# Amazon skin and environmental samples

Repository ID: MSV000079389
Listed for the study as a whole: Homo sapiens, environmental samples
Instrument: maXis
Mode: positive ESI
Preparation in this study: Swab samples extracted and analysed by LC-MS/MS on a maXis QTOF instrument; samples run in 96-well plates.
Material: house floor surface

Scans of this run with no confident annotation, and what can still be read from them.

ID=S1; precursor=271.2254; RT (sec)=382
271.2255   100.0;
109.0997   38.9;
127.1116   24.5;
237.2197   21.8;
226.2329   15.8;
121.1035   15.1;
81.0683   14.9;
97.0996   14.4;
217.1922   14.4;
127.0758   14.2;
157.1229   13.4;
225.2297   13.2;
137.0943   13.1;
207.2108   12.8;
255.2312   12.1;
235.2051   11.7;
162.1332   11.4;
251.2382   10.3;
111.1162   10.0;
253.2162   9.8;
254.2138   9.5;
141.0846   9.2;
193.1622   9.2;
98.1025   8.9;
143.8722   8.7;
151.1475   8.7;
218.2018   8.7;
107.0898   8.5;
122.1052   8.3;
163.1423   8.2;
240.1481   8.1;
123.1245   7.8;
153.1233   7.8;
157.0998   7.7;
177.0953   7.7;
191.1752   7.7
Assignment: The ion is C16H31O3+. This scan alone may not settle the call.

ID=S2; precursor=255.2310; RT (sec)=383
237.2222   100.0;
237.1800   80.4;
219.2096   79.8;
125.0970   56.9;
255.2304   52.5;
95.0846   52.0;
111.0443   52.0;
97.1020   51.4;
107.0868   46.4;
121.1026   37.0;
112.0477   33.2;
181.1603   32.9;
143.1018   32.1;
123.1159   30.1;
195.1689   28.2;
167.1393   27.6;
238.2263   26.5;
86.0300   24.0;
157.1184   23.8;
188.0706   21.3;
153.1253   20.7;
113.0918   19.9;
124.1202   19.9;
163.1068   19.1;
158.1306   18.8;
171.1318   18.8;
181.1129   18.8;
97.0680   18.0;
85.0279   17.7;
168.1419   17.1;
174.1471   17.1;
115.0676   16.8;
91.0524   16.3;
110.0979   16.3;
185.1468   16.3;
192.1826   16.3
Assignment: Ion formula probably C16H31O2+.

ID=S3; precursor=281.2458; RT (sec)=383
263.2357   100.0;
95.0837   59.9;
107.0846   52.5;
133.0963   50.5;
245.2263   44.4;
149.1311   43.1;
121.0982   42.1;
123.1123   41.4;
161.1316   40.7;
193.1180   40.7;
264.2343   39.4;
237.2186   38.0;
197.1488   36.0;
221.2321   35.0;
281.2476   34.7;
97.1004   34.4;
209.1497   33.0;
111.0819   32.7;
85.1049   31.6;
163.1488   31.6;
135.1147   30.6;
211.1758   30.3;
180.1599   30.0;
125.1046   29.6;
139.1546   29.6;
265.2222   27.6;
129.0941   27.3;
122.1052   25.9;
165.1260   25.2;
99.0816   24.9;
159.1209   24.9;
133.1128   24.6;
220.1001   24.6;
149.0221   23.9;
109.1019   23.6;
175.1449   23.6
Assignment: The ion is C18H33O2+. This scan alone may not settle the call. Some main peaks are unassigned, so the spectrum may be mixed.
